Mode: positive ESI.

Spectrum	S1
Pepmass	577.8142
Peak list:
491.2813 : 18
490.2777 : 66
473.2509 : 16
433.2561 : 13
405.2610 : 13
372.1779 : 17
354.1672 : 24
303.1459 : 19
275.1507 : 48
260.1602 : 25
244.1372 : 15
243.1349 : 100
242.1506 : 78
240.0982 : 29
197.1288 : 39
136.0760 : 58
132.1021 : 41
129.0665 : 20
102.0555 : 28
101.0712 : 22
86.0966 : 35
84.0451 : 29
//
Small ions: 136.0760 C8H10NO+, 132.1021 C6H14NO2+, 102.0555 C4H8NO2+, 101.0712 C4H9N2O+, 86.0966 C5H12N+, 84.0451 C4H6NO+. Possible markers: 136.0760 (tyrosine immonium), 86.0966 (leucine or isoleucine immonium), 84.0451 (glutamate or glutamine fragment). Elutes at 4.1 min.

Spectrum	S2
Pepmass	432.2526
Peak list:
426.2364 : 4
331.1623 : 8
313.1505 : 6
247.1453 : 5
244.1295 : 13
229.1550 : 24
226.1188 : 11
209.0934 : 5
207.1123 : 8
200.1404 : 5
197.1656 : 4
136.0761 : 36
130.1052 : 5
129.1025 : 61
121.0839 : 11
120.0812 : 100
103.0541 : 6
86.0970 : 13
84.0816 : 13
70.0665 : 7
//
Small ions: 136.0761 C8H10NO+, 129.1025 C6H13N2O+, 120.0812 C8H10N+, 103.0541 C8H7+, 86.0970 C5H12N+, 84.0816 C5H10N+. Possible markers: 136.0761 (tyrosine immonium), 120.0812 (phenylalanine immonium). Elutes at 4.1 min.

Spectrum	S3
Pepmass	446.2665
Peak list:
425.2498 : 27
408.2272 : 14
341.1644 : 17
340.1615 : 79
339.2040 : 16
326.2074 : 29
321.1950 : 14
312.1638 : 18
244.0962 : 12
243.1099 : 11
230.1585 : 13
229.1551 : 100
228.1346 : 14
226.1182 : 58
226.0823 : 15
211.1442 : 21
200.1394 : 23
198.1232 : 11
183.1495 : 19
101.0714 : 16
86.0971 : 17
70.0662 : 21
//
Small ions: 101.0714 C4H9N2O+, 86.0971 C5H12N+. Possible markers: 86.0971 (leucine or isoleucine immonium). Elutes at 4.2 min.

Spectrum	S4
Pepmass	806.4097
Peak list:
806.4088 : 15 "precursor"
562.3016 : 9
561.2752 : 5
560.2723 : 15 "C27H38N5O8+"
534.3084 : 6
490.2388 : 12
489.2352 : 41 "C24H33N4O7+"
415.2352 : 7
392.1841 : 10
318.1819 : 9 "C17H24N3O3+"
316.1663 : 9 "C17H22N3O3+"
247.1443 : 11 "C14H19N2O2+"
246.1177 : 12
245.1143 : 100
219.1494 : 8 "C13H19N2O+"
217.1341 : 14 "C13H17N2O+"
169.0976 : 6 "C8H13N2O2+"
120.0811 : 7 "C8H10N+"
//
Tentatively CC(NC(=O)C(NC(=O)C(N)Cc1ccccc1)C(C)C)C(=O)N1CCCC1C(=O)NC(Cc1ccccc1)C(=O)N1CCCC1C(=O)NC(CCC(=O)O)C(=O)O or a related isomer (C41H55N7O10, [M+H]+). Likely class: Carboxylic acids and derivatives. Confidence 0.60. Elutes at 4.2 min.
Ranked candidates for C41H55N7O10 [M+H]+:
CC(NC(=O)C(NC(=O)C(N)Cc1ccccc1)C(C)C)C(=O)N1CCCC1C(=O)NC(Cc1ccccc1)C(=O)N1CCCC1C(=O)NC(CCC(=O)O)C(=O)O, p=0.60
none of these, p=0.40

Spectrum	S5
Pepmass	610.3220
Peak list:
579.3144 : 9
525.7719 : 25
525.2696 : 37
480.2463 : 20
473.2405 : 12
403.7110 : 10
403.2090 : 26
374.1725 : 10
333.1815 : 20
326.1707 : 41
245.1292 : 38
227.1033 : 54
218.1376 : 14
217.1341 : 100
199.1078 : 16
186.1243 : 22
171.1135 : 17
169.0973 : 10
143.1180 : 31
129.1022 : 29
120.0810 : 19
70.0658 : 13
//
Small ions: 143.1180 C7H15N2O+, 120.0810 C8H10N+, 70.0658 C4H8N+. Possible markers: 120.0810 (phenylalanine immonium). Elutes at 4.2 min.

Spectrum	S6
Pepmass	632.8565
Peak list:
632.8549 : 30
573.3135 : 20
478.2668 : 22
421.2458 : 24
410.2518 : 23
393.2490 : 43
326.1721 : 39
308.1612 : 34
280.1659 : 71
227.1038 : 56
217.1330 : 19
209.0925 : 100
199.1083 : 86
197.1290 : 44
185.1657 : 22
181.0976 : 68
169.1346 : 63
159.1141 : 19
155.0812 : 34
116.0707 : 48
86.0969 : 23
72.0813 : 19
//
Small ions: 169.1346 C9H17N2O+, 116.0707 C5H10NO2+, 86.0969 C5H12N+, 72.0813 C4H10N+. Possible markers: 86.0969 (leucine or isoleucine immonium). Elutes at 4.2 min.

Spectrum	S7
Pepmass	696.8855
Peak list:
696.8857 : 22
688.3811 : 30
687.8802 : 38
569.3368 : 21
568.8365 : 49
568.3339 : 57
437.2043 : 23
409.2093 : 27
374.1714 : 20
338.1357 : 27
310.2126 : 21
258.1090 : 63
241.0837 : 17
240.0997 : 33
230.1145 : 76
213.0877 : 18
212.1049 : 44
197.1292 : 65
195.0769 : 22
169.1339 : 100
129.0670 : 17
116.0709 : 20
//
Small ions: 169.1339 C9H17N2O+, 116.0709 C5H10NO2+. Elutes at 4.2 min.

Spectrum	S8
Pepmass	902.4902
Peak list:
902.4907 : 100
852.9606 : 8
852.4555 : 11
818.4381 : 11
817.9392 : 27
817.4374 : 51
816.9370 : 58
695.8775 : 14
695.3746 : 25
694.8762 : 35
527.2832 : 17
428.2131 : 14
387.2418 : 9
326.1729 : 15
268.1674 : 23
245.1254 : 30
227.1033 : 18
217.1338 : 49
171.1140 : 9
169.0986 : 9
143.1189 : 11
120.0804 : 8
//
Small ions: 143.1189 C7H15N2O+, 120.0804 C8H10N+. Elutes at 4.2 min.

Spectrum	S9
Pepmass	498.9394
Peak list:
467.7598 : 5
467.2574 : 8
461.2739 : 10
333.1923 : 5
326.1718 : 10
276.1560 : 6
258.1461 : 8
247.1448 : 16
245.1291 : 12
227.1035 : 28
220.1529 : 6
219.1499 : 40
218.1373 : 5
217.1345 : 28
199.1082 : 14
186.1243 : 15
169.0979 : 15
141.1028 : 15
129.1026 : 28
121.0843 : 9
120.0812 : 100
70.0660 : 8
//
Small ions: 141.1028 C7H13N2O+, 129.1026 C6H13N2O+, 120.0812 C8H10N+, 70.0660 C4H8N+. Possible markers: 120.0812 (phenylalanine immonium). Elutes at 4.2 min.

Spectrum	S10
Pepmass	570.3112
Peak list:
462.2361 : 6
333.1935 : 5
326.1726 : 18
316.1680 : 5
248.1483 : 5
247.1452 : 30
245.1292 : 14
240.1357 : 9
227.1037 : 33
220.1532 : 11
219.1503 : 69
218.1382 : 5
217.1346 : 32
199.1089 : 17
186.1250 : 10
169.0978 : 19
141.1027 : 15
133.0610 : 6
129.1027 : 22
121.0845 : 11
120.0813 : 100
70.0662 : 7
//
Small ions: 141.1027 C7H13N2O+, 129.1027 C6H13N2O+, 120.0813 C8H10N+. Possible markers: 120.0813 (phenylalanine immonium). Elutes at 4.3 min.

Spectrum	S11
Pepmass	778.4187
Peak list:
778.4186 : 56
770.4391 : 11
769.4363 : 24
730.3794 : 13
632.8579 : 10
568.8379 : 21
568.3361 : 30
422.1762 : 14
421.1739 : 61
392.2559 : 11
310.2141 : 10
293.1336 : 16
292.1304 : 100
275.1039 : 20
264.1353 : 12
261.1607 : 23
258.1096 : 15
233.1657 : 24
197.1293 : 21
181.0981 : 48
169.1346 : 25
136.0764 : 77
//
Small ions: 136.0764 C8H10NO+. Possible markers: 136.0764 (tyrosine immonium). Elutes at 4.3 min.

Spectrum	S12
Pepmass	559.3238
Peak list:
548.3588 : 17
471.2223 : 12 "C24H31N4O6+ loss of C4H12N2"
435.2740 : 20
358.1376 : 24 "C16H18N6O4+•"
357.1774 : 11 "C15H25N4O6+"
327.2038 : 8 "C15H27N4O4+"
322.1888 : 24
305.1620 : 15 "C15H21N4O3+"
253.1670 : 10 "C12H21N4O2+"
244.0937 : 43 "C9H14N3O5+"
230.1143 : 11 "C9H16N3O4+"
228.1353 : 20 "C10H18N3O3+"
226.0830 : 10 "C9H12N3O4+"
216.0982 : 16 "C8H14N3O4+"
213.1606 : 33 "C11H21N2O2+"
200.1406 : 13
186.1690 : 12
185.1657 : 100 "C10H21N2O+"
183.1145 : 8
136.0758 : 12 "C8H10NO+"
86.0974 : 34 "C5H12N+"
72.0823 : 12
//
Ion formula probably C28H43N6O6+. A better scan would help confirm this. Confidence 0.72. Elutes at 4.3 min.

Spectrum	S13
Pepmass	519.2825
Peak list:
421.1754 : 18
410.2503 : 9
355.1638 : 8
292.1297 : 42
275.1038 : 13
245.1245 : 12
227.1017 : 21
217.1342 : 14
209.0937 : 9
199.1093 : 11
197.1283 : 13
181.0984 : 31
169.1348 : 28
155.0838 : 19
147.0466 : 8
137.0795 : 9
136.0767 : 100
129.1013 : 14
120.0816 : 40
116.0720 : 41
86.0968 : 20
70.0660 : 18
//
Small ions: 136.0767 C8H10NO+, 120.0816 C8H10N+, 86.0968 C5H12N+. Possible markers: 136.0767 (tyrosine immonium), 120.0816 (phenylalanine immonium), 86.0968 (leucine or isoleucine immonium). Elutes at 4.3 min.

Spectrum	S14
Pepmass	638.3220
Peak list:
638.3210 : 54 "precursor"
492.2569 : 11
491.2520 : 35
474.2458 : 10
473.2425 : 34
445.2470 : 21
375.1753 : 20
374.1730 : 76
327.1752 : 9
326.1729 : 50
265.1551 : 13 "C14H21N2O3+"
245.1298 : 50 "C14H17N2O2+"
229.1171 : 11 "C8H15N5O3+•"
228.1071 : 14
227.1043 : 100
217.1348 : 49 "C13H17N2O+"
201.1249 : 13
199.1450 : 9 "C10H19N2O2+"
199.1089 : 29 "C9H15N2O3+"
171.1499 : 13 "C9H19N2O+"
166.0872 : 14 "C9H12NO2+"
120.0811 : 23 "C8H10N+"
//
Likely formula C33H43N5O8 ([M+H]+, ion C33H44N5O8+). Confidence 0.99. Elutes at 4.3 min.
Ranked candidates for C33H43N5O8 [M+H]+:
CC(C)C(NC(=O)C(CCC(=O)O)NC(=O)C1CCCN1C(=O)C(N)Cc1ccccc1)C(=O)NC(Cc1ccccc1)C(=O)O (in silico), p=0.22
none of these, p=0.78

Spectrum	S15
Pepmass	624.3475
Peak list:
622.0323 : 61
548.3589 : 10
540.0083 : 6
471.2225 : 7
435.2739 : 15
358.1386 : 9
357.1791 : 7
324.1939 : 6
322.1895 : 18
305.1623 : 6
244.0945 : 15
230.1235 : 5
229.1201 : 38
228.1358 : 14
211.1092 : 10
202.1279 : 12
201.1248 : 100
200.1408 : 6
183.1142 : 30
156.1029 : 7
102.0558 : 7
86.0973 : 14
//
Small ions: 102.0558 C4H8NO2+, 86.0973 C5H12N+. Elutes at 4.4 min.

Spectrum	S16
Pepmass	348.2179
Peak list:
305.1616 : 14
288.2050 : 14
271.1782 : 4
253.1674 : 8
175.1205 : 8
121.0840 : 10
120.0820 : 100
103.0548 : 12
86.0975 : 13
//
Likely formula C20H29NO4 ([M+H]+, ion C20H30NO4+). Elutes at 4.4 min.

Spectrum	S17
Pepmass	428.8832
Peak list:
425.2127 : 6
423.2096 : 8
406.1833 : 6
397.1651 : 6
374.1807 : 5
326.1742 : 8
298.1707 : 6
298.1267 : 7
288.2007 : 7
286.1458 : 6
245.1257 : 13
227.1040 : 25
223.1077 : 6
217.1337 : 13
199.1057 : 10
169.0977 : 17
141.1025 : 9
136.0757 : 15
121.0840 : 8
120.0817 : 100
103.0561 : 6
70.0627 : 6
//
Small ions: 141.1025 C7H13N2O+, 120.0817 C8H10N+. Possible markers: 120.0817 (phenylalanine immonium). Elutes at 4.4 min.

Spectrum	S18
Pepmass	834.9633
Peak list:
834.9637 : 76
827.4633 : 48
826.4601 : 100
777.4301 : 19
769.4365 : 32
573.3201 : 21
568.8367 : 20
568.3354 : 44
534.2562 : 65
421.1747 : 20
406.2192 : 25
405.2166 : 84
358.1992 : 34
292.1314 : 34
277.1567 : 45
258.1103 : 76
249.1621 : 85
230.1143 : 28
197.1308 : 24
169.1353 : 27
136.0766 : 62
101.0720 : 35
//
Small ions: 136.0766 C8H10NO+. Possible markers: 136.0766 (tyrosine immonium). Elutes at 4.4 min.

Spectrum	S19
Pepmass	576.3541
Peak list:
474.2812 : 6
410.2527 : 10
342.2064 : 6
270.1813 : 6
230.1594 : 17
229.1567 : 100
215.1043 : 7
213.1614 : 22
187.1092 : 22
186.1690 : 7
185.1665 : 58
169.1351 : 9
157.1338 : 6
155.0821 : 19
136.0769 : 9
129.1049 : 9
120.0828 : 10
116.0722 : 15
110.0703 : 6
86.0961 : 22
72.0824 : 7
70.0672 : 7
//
Small ions: 157.1338 C8H17N2O+, 86.0961 C5H12N+. Possible markers: 86.0961 (leucine or isoleucine immonium). Elutes at 4.4 min.

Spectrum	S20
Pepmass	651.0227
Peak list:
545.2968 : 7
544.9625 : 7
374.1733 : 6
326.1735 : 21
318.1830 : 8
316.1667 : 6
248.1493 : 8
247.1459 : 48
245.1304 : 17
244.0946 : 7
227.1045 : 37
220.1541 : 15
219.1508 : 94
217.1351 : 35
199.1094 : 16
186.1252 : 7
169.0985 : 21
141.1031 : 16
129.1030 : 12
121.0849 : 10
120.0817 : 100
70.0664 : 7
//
Small ions: 141.1031 C7H13N2O+, 129.1030 C6H13N2O+, 120.0817 C8H10N+. Possible markers: 120.0817 (phenylalanine immonium). Elutes at 4.4 min.

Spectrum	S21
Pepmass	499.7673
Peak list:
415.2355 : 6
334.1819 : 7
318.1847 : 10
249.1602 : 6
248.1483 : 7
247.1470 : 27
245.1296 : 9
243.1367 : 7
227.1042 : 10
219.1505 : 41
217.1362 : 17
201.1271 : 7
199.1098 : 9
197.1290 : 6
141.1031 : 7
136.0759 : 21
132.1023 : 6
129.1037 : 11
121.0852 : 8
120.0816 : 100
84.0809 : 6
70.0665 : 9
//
Small ions: 141.1031 C7H13N2O+, 136.0759 C8H10NO+, 132.1023 C6H14NO2+, 120.0816 C8H10N+, 84.0809 C5H10N+. Possible markers: 136.0759 (tyrosine immonium), 120.0816 (phenylalanine immonium). Elutes at 4.4 min.

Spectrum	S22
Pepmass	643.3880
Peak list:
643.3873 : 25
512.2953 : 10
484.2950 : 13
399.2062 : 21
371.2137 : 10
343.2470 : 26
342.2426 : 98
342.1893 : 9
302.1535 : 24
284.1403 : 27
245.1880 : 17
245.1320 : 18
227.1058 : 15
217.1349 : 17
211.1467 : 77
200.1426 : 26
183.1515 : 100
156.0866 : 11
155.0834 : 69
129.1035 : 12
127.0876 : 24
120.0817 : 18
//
Small ions: 120.0817 C8H10N+. Possible markers: 120.0817 (phenylalanine immonium). Elutes at 4.6 min.

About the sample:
Source given for the study: food metagenome
Acquired on: maXis
Study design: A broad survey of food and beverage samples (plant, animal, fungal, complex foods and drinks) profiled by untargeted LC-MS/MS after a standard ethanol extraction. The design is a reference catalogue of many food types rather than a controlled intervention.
This injection: extract: ethanol-water (19:1); method: C18 reverse phase UHPLC, ESI positive, Bruker maXis impact HD; setting: solid material, frozen; material: Cheese_cow_soft_bloomy
Data set: GFOP - Food - Beverage - Data set 1
Accession: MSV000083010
